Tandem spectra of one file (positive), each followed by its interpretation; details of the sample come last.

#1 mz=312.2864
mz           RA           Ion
252.2685     100          C17H34N+
95.0841      50           C7H11+
109.1001     24           C8H13+
253.2717     18
97.1002      11           C7H13+
294.2791     10           C19H36NO+
123.1162     5            C9H15+
What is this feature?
Tentative composition C19H38NO2+. This scan alone may not settle the call. Observed at 11.4 min.

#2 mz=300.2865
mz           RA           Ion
240.2685     100          C16H34N+
226.2533     22           C15H32N+
241.2714     19
282.2792     15           C18H36NO+
97.1001      13           C7H13+
Best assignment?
Tentative composition C18H38NO2+. This scan alone may not settle the call. Observed at 11.6 min.

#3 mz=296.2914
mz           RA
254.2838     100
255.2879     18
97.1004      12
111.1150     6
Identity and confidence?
Candidate ion formulas, none certain: C19H38NO+, score 0.86. If right, neutral C19H37NO, [M+H]+. Assuming C19H38NO+: fragments: 254.2838 C17H36N+, 111.1150 C8H15+, 97.1004 C7H13+. Losses from the precursor: C2H2O to 254.2838. Observed at 12.4 min.

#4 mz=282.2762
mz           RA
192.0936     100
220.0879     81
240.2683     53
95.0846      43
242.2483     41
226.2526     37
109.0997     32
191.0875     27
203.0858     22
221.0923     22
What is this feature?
Tentative composition C18H36NO+. This scan alone may not settle the call. Much of the strong signal is not assigned to this ion. Observed at 11.7 min.

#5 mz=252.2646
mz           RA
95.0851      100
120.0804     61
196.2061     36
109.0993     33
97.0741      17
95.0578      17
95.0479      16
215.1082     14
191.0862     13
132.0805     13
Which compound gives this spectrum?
Candidate ion formulas, none certain: C17H34N+, score 0.31. Observed at 9.5 min.

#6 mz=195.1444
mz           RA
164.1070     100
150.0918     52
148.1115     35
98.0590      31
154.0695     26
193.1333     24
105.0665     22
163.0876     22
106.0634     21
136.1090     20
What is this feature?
Unassigned. Observed at 10.8 min.

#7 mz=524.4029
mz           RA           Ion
239.1391     100
381.3475     71
268.2635     58           C17H34NO+
211.1445     37
133.0855     30
126.0539     29           C6H8NO2+
102.0664     20           C3H8N3O+
124.0800     19
382.3517     19
269.2671     15
Annotation?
Tentatively Xefoampeptide E, CCCCCCCCC1CC(=O)NC(CC(C)C)C(=O)NC(CC(C)C)C(=O)NC(CC(C)C)C(=O)O1 or a related isomer (C29H53N3O5, [M+H]+). This scan alone may not settle the call. Observed at 12.1 min.
Ranked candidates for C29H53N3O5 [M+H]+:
Xefoampeptide E, CCCCCCCCC1CC(=O)NC(CC(C)C)C(=O)NC(CC(C)C)C(=O)NC(CC(C)C)C(=O)O1, p=20%
none of these, p=80%

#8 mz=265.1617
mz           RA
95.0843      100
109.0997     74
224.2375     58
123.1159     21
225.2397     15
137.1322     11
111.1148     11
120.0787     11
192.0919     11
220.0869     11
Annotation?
Small ions: 137.1322 C10H17+, 111.1148 C8H15+. Observed at 10.7 min.

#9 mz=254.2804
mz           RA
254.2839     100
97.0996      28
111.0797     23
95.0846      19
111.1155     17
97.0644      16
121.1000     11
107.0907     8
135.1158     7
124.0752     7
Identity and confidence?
Tentative composition C17H36N+. May be an in-source fragment. Observed at 12.4 min.

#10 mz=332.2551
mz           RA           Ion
272.2375     100          C19H30N+
117.0693     91           C9H9+
131.0851     40           C10H11+
273.2410     20
95.0845      20           C7H11+
314.2482     13           C21H32NO+
115.0535     12           C9H7+
118.0727     9
129.0695     8            C10H9+
109.1004     8            C8H13+
What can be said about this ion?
Ion C21H34NO2+, likely [M+H]+ of C21H33NO2; structure open. Observed at 10.4 min.

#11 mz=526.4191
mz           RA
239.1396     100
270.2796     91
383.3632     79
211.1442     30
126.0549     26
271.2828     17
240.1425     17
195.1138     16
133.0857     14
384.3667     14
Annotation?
Candidate ion formulas, none certain: C29H56N3O5+, score 0.52. If right, neutral C29H55N3O5, [M+H]+. Assuming C29H56N3O5+: fragment formulas: 270.2796 C17H36NO+, 211.1442 C11H19N2O2+, 126.0549 C6H8NO2+. Observed at 12.8 min.

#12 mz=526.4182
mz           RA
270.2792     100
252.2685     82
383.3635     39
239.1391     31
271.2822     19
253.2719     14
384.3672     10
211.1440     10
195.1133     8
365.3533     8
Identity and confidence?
Candidate ion formulas, none certain: C29H56N3O5+, score 0.12. Observed at 11.6 min.

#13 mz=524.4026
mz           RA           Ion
239.1391     100
381.3474     73
268.2629     67           C17H34NO+
211.1436     29           C11H19N2O2+
133.0848     28
126.0540     23           C6H8NO2+
102.0660     18           C3H8N3O+
382.3527     18
124.0797     18
195.1133     16           C10H15N2O2+
Identity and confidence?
Tentatively Xefoampeptide E, CCCCCCCCC1CC(=O)NC(CC(C)C)C(=O)NC(CC(C)C)C(=O)NC(CC(C)C)C(=O)O1 or a related isomer (C29H53N3O5, [M+H]+). Likely class: Peptidomimetics. This scan alone may not settle the call. Observed at 12.1 min.
Ranked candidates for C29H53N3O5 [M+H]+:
Xefoampeptide E, CCCCCCCCC1CC(=O)NC(CC(C)C)C(=O)NC(CC(C)C)C(=O)NC(CC(C)C)C(=O)O1, p=20%
none of these, p=80%

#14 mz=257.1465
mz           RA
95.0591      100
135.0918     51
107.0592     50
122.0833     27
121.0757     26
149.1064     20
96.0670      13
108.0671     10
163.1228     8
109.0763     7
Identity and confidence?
Candidate ion formulas, none certain: C12H21N2O4+, score 0.21. Observed at 12.8 min.

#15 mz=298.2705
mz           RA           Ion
238.2529     100          C16H32N+
95.0845      90           C7H11+
109.1003     44           C8H13+
239.2564     17
97.1002      15           C7H13+
123.1162     15           C9H15+
280.2638     12           C18H34NO+
96.0878      8
137.1321     6            C10H17+
What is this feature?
Ion C18H36NO2+, likely [M+H]+ of C18H35NO2; structure open. Observed at 11.0 min.
Ranked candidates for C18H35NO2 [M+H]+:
CC(=O)NCCCCCCCC=CCCCCCCCO (in silico), p=12%
C=CCCCCCCCCCCCC(O)C(C)NC(C)=O (in silico), p=3%
none of these, p=85%

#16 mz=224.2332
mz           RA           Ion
95.0843      100          C7H11+
109.0999     29           C8H13+
142.1572     7            C9H20N+
96.0883      7
123.1159     7            C9H15+
110.1036     6
97.1001      6            C7H13+
What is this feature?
Tentative composition C15H30N+. Observed at 10.3 min.

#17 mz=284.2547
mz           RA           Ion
224.2371     100          C15H30N+
95.0844      77           C7H11+
109.1003     34           C8H13+
225.2404     15
123.1161     9            C9H15+
97.1001      7            C7H13+
266.2477     7            C17H32NO+
96.0879      6
Best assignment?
Tentative composition C17H34NO2+. Observed at 10.3 min.

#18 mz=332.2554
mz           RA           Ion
272.2378     100          C19H30N+
131.0859     48           C10H11+
321.6813     46
117.0694     39           C9H9+
95.0842      23           C7H11+
312.6752     23
330.6863     23
273.2401     21
303.6700     18
314.2480     15           C21H32NO+
Best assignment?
Ion C21H34NO2+, likely [M+H]+ of C21H33NO2; structure open. Observed at 10.2 min.

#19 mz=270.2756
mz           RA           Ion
252.2685     100          C17H34N+
95.0844      69           C7H11+
109.1000     27           C8H13+
253.2724     19
97.1001      15           C7H13+
123.1163     5            C9H15+
96.0882      4
Best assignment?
Tentative composition C17H36NO+. This scan alone may not settle the call. Observed at 9.4 min.

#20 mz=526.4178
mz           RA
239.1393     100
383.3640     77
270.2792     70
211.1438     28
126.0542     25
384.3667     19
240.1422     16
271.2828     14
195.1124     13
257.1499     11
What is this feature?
Candidate ion formulas, none certain: C29H56N3O5+, score 0.61. If right, neutral C29H55N3O5, [M+H]+. Assuming C29H56N3O5+: peaks explained: 270.2792 C17H36NO+, 211.1438 C11H19N2O2+, 195.1124 C10H15N2O2+, 126.0542 C6H8NO2+. Observed at 12.8 min.

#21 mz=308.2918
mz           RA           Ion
95.0851      100          C7H11+
250.2526     76           C17H32N+
268.2634     69           C17H34NO+
252.2675     65           C17H34N+
107.0848     45           C8H11+
109.1012     38           C8H13+
135.1170     35           C10H15+
156.8876     20
105.0714     19
111.1171     17           C8H15+
What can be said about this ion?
Tentative composition C20H38NO+. Observed at 12.0 min.

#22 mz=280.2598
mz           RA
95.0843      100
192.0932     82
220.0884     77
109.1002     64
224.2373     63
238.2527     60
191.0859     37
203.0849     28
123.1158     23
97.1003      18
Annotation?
Small ions: 97.1003 C7H13+. Observed at 10.8 min.

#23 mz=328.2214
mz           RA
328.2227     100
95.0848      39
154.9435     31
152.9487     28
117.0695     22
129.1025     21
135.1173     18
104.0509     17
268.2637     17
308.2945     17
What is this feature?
Ion formula C19H31NNaO2+; adduct and structure open. This ion alone may not settle the call. Much of the strong signal is not assigned to this ion. Observed at 9.8 min.

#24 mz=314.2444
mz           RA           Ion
117.0689     100          C9H9+
272.2371     52           C19H30N+
95.0843      39           C7H11+
131.0843     30           C10H11+
109.0993     19           C8H13+
233.2261     17           C17H29+
105.0687     16           C8H9+
121.1018     15           C9H13+
314.2475     13           C21H32NO+ precursor
135.1156     13           C10H15+
Best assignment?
Tentative composition C21H32NO+. Observed at 10.4 min.

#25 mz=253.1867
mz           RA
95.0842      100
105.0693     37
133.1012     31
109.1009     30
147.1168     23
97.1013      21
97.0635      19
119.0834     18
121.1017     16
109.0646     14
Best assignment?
Candidate ion formulas, none certain: C14H25N2O2+, score 0.12. Small ions: 97.1013 C7H13+. Observed at 11.9 min.

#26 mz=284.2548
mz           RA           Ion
95.0844      100          C7H11+
224.2372     78           C15H30N+
109.1002     46           C8H13+
123.1162     12           C9H15+
225.2405     12
97.1001      9            C7H13+
96.0878      7
266.2480     6            C17H32NO+
What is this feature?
Tentative composition C17H34NO2+. This ion alone may not settle the call. Observed at 10.5 min.

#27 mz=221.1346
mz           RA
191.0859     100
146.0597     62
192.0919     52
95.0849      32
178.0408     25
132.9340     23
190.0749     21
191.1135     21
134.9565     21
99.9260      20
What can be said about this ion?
Not annotated. Observed at 10.7 min.

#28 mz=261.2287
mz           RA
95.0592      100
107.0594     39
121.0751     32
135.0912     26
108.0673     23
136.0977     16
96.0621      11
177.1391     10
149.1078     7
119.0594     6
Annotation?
Candidate ion formulas, none certain: C17H29N2+, score 0.27. Observed at 12.6 min.

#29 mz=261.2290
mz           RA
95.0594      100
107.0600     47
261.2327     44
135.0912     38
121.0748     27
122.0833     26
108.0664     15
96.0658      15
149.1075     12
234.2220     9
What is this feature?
Candidate ion formulas, none certain: C17H29N2+, score 0.22. Observed at 12.8 min.

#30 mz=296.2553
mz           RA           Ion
95.0846      100          C7H11+
109.1003     49           C8H13+
123.1158     26           C9H15+
97.1003      23           C7H13+
252.2671     17           C17H34N+
96.0883      14
100.0373     8            C4H6NO2+
114.0537     8            C5H8NO2+
110.1030     6
111.1152     6            C8H15+
Annotation?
Ion C18H34NO2+, likely [M+H]+ of C18H33NO2; structure open. This scan alone may not settle the call. Observed at 12.5 min.

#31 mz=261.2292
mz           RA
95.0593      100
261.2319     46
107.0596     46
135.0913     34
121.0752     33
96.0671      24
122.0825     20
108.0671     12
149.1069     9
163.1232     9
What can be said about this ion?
Candidate ion formulas, none certain: C17H29N2+, score 0.25. Observed at 12.8 min.

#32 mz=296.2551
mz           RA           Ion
95.0844      100          C7H11+
109.1006     44           C8H13+
123.1158     20           C9H15+
97.1000      16           C7H13+
252.2672     10           C17H34N+
96.0877      9
114.0538     7            C5H8NO2+
137.1313     6            C10H17+
110.1039     6
100.0389     6            C4H6NO2+
What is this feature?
Ion C18H34NO2+, likely [M+H]+ of C18H33NO2; structure open. This scan alone may not settle the call. Observed at 12.6 min.

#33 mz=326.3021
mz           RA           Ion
266.2845     100          C18H36N+
95.0840      34           C7H11+
109.1002     26           C8H13+
267.2872     22
308.2960     21           C20H38NO+
123.1166     15           C9H15+
97.1003      10           C7H13+
252.2692     5            C17H34N+
268.2906     4
What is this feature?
Tentative composition C20H40NO2+. Observed at 12.0 min.

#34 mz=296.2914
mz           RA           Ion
254.2845     100          C17H36N+
255.2874     19
97.0997      11           C7H13+
111.1152     5            C8H15+
142.1586     5            C9H20N+
What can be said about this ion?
Ion C19H38NO+, likely [M+H]+ of C19H37NO; structure open. Observed at 12.4 min.
Ranked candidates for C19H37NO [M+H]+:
CCCCCCCCC=CCCCCCCCNC(C)=O (in silico), p=19%
none of these, p=81%

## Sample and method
Organism: Photorhabdus or Xenorhabdus
Acquired on: impact
Preparation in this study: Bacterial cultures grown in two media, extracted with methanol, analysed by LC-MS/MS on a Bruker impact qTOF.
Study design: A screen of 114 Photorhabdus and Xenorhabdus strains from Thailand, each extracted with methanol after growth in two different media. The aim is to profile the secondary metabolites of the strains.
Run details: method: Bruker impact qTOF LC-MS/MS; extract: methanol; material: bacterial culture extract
Title: PhotoXeno Thai screen
